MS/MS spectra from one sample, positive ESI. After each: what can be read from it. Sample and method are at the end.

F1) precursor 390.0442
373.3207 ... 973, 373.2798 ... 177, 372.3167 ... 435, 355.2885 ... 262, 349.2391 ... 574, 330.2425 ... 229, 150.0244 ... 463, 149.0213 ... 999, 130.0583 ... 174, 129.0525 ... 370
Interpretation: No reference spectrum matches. No formula scored well. RT = 208 s

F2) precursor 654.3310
654.3312 ... 238 precursor, 637.3052 ... 999 C33H51O8P2+ (NH3 lost), 581.2426 ... 359 C29H43O8P2+ (C4H11N lost), 525.1797 ... 80 C25H35O8P2+, 469.1172 ... 10, 393.0845 ... 22, 337.0248 ... 18
Interpretation: [M+NH4]+ of C33H50O8P2; best candidate, uncertain: CC(C)(C)c1ccc(OP2(=O)OCC3(CO2)COP(=O)(Oc2ccc(C(C)(C)C)cc2C(C)(C)C)OC3)c(C(C)(C)C)c1. RT = 172 s.
Ranked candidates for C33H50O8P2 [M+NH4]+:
0.63 CC(C)(C)c1ccc(OP2(=O)OCC3(CO2)COP(=O)(Oc2ccc(C(C)(C)C)cc2C(C)(C)C)OC3)c(C(C)(C)C)c1
0.37 none of these

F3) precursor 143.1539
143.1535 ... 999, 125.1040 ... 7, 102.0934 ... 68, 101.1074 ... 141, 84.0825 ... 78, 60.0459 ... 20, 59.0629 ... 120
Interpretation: C8H19N2+; most likely C8H18N2 as [M+H]+. No structure assigned. RT = 173 s

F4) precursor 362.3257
362.3235 ... 237 precursor, 345.3015 ... 586 C20H41O4+ (NH3 lost), 327.2904 ... 999 C20H39O3+ (H2O + NH3 lost), 271.2641 ... 57 C17H35O2+ (C3H9NO2 lost), 253.2536 ... 246 C17H33O+, 109.1022 ... 22, 95.0859 ... 37, 85.1023 ... 23, 71.0880 ... 32, 57.0728 ... 35
Interpretation: Probably MG 17:0, C20H40O4, as [M+NH4]+. RT = 195 s

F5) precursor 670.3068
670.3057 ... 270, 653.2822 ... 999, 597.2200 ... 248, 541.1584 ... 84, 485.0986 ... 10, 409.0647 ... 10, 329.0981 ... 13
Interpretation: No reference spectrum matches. Tentative formulas, best first: C32H48NO14+ (score 0.44, explains 95%); C38H44N3O8+ (score 0.10, explains 100%). Precursor loses NH3 to 653.2822. RT = 223 s

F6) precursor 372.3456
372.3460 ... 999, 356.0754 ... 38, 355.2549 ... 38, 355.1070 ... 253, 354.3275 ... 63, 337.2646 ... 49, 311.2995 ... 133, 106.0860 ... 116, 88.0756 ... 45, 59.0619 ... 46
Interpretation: Ion formula probably C22H46NO3+. RT = 187 s

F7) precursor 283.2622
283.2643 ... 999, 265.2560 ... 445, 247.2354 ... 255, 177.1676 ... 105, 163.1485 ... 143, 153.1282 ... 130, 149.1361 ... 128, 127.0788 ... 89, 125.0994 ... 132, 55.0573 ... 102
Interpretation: The ion is C18H35O2+. RT = 184 s

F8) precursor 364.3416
364.3429 ... 360 precursor, 347.3163 ... 359 C20H43O4+ (NH3 lost), 151.0967 ... 999 C6H15O4+, 133.0860 ... 72, 89.0603 ... 197
Interpretation: [M+NH4]+ of C20H42O4; probably 2-[2-(2-tetradecoxyethoxy)ethoxy]ethanol, CCCCCCCCCCCCCCOCCOCCOCCO or a near isomer. Class: Organooxygen compounds. RT = 161 s.
Ranked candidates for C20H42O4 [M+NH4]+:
0.72 2-[2-(2-tetradecoxyethoxy)ethoxy]ethanol, CCCCCCCCCCCCCCOCCOCCOCCO
0.28 none of these

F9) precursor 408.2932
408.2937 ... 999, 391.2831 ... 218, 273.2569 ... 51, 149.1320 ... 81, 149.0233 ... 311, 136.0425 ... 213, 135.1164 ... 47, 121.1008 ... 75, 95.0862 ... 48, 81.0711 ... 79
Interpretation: Ion formula probably C24H42NO2S+. A better scan would help confirm this. RT = 205 s

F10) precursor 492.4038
492.4045 ... 864 precursor, 475.3092 ... 75, 457.1809 ... 41, 432.2396 ... 107, 411.1067 ... 47, 391.2846 ... 64 C24H39O4+, 363.1741 ... 135, 283.2697 ... 52, 102.1277 ... 999, 101.1081 ... 42
Interpretation: Ion formula probably C30H54NO4+. A better scan would help confirm this. RT = 205 s

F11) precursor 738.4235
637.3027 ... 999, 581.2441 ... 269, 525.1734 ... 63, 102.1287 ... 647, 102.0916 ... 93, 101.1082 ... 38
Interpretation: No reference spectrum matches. Tentative formulas, best first: C35H64NO15+ (score 0.31, explains 86%). By mass alone: 102.1287 C6H16N+. RT = 155 s

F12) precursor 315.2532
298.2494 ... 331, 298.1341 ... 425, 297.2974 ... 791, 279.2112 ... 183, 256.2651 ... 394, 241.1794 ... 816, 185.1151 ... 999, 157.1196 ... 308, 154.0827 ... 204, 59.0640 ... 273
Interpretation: C18H35O4+; most likely C18H34O4 as [M+H]+. No structure assigned. RT = 143 s

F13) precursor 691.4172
691.4190 ... 351 precursor, 413.2670 ... 999, 301.1412 ... 327 C16H22NaO4+
Interpretation: Ion formula probably C40H60NaO8+. A better scan would help confirm this. RT = 228 s

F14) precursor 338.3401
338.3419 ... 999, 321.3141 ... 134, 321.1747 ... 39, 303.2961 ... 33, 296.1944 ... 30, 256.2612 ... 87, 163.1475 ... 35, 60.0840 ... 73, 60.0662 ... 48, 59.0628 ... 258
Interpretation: The ion is C22H44NO+. A better scan would help confirm this. RT = 227 s

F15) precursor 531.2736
531.2740 ... 999 precursor, 411.1779 ... 101 C24H27O6+, 397.1999 ... 113 C24H29O5+, 307.1162 ... 58 C16H19O6+, 263.1270 ... 62 C15H19O4+, 243.1008 ... 24 C15H15O3+, 237.1633 ... 14, 235.1466 ... 35 C18H19+, 133.0645 ... 103 C9H9O+, 119.0855 ... 485 C9H11+
Interpretation: Ion formula probably C33H39O6+. This ion alone may not settle the call. RT = 131 s

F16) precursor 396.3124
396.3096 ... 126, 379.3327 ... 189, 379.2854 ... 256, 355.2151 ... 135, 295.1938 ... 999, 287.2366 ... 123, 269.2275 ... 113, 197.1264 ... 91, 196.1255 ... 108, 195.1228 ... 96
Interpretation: Ion formula probably C23H42NO4+. A better scan would help confirm this. Much of the strong signal is not assigned to this ion. RT = 132 s

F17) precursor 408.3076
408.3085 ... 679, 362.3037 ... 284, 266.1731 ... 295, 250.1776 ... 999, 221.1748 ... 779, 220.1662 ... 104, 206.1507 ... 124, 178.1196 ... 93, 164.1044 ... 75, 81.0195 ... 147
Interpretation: Ion formula probably C24H42NO4+. A better scan would help confirm this. RT = 195 s

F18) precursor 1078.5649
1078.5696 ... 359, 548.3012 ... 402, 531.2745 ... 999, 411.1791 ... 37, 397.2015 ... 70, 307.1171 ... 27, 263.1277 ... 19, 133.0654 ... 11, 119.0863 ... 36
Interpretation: Ion formula probably C66H80NO12+. This ion alone may not settle the call. Much of the strong signal is not assigned to this ion. RT = 129 s

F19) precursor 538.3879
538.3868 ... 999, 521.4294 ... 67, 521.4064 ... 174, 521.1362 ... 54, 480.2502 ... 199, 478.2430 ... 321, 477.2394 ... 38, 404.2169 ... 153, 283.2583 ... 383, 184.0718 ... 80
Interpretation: The ion is C27H57NO7P+. A better scan would help confirm this. RT = 174 s

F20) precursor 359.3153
359.3161 ... 305 precursor, 342.0952 ... 473, 341.3699 ... 79, 341.3522 ... 172, 341.3054 ... 999 C21H41O3+ (H2O lost), 323.3452 ... 116, 301.1397 ... 457, 267.2677 ... 246 C18H35O+ (C3H8O3 lost), 95.0833 ... 75, 83.0875 ... 78
Interpretation: Tentatively the lipid MG 18:0 (C21H42O4, [M+H]+). RT = 222 s

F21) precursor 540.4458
540.4475 ... 999 precursor, 523.4211 ... 125 C28H59O8+ (NH3 lost), 480.2095 ... 10, 327.2011 ... 340 C14H31O8+, 283.1758 ... 14 C12H27O7+, 239.1495 ... 8, 221.1387 ... 14, 177.1110 ... 41, 133.0851 ... 74, 89.0596 ... 42
Interpretation: C28H62NO8+; most likely C28H58O8 as [M+NH4]+. No structure assigned. RT = 149 s.
Ranked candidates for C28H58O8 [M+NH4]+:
0.26 CCCCCCCCCCCCCCOCCOCCOCCOCCOCCOCCOCCO
0.06 CCCCCCCCCCCCC(C)OCCOCCOCCOCCOCCOCCOCCO (in silico)
0.68 none of these

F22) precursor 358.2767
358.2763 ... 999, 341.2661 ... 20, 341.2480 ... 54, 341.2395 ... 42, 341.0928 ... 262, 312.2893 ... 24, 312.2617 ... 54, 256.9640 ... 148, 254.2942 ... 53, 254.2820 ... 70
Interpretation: Ion formula probably C20H40NO2S+. RT = 143 s

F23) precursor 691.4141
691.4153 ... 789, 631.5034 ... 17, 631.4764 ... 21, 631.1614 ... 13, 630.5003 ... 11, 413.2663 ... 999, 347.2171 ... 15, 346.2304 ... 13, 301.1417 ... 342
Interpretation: C40H60NaO8+; most likely C40H60O8 as [M+Na]+. No structure assigned. RT = 190 s

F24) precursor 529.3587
529.3535 ... 999 precursor, 527.7153 ... 8, 511.3776 ... 11, 409.2683 ... 10 C26H37N2S+, 408.2923 ... 222, 126.0340 ... 17, 122.0709 ... 174 C6H8N3+, 81.0467 ... 9, 59.0646 ... 7
Interpretation: C30H49N4O2S+; most likely C30H49N4O2S as [M]+. No structure assigned. Class: Diazines. RT = 141 s.
Ranked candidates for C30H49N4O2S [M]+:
0.14 CCCCCCCCC=CCCCCCCCC(=O)OCCc1sc[n+](Cc2cnc(C)nc2N)c1C (in silico)
0.86 none of these

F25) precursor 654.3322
654.3303 ... 129 precursor, 639.3400 ... 20, 638.9630 ... 42, 637.3038 ... 999 C33H51O8P2+ (NH3 lost), 635.2753 ... 26, 581.2412 ... 342 C29H43O8P2+ (C4H11N lost), 525.1792 ... 138 C25H35O8P2+, 469.1174 ... 43 C21H27O8P2+, 393.0859 ... 59 C15H23O8P2+, 337.0240 ... 45
Interpretation: [M+NH4]+ of C33H50O8P2; best candidate, uncertain: CC(C)(C)c1ccc(OP2(=O)OCC3(CO2)COP(=O)(Oc2ccc(C(C)(C)C)cc2C(C)(C)C)OC3)c(C(C)(C)C)c1. RT = 152 s.
Ranked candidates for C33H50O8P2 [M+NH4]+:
0.63 CC(C)(C)c1ccc(OP2(=O)OCC3(CO2)COP(=O)(Oc2ccc(C(C)(C)C)cc2C(C)(C)C)OC3)c(C(C)(C)C)c1
0.37 none of these

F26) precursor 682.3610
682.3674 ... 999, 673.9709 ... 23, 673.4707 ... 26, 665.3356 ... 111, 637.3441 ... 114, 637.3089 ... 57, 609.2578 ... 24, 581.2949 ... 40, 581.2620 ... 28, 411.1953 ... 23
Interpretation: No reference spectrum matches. No formula scored well. Precursor loses NH3 to 665.3356, CH3NO to 637.3441. RT = 206 s

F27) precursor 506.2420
506.2432 ... 316 precursor, 489.2164 ... 999 C23H39O7P2+ (NH3 lost), 433.1546 ... 566 C19H31O7P2+ (C4H11N lost), 377.0920 ... 880 C15H23O7P2+, 375.9034 ... 13, 365.3056 ... 28, 335.1775 ... 28, 321.0294 ... 306 C11H15O7P2+, 241.0637 ... 15, 147.0198 ... 69 C5H8O3P+
Interpretation: C23H42NO7P2+; most likely C23H38O7P2 as [M+NH4]+. No structure assigned. RT = 128 s.
Ranked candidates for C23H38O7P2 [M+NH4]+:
0.18 CC(C)(C)c1cc(C(C)(C)C)c(OP2OCC3(CO2)COP(=O)(O)OC3)c(C(C)(C)C)c1 (in silico)
0.82 none of these

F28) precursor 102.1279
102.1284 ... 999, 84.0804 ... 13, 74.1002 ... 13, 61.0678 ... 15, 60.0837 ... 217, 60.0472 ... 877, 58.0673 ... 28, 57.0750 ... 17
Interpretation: Ion formula probably C6H16N+. RT = 173 s

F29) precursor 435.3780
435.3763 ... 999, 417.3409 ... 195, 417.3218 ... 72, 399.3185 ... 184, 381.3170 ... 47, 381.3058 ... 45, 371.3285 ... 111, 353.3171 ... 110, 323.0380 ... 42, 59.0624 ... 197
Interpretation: The ion is C23H51N2O5+. This ion alone may not settle the call. RT = 131 s

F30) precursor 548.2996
548.3000 ... 319 precursor, 531.2734 ... 999 C33H39O6+ (NH3 lost), 411.1809 ... 140 C24H27O6+, 397.2014 ... 237 C24H29O5+, 307.1177 ... 82 C16H19O6+, 263.1285 ... 220 C15H19O4+, 243.1011 ... 28, 235.1477 ... 48 C18H19+, 133.0648 ... 138 C9H9O+, 119.0857 ... 507 C9H11+
Interpretation: C33H42NO6+; most likely C33H38O6 as [M+NH4]+. No structure assigned. RT = 128 s

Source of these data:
Sample origin: Homo sapiens
Method: positive mode QTOF lipidomics
Strain: HuH-7 Lok
Treatment: oleic acid 200 uM
Time: 24 h
Genotype: PPP1R3B knockdown (shRNA 2640)
Material: cultured hepatoma cells
Medium: delipidated serum DMEM
Project: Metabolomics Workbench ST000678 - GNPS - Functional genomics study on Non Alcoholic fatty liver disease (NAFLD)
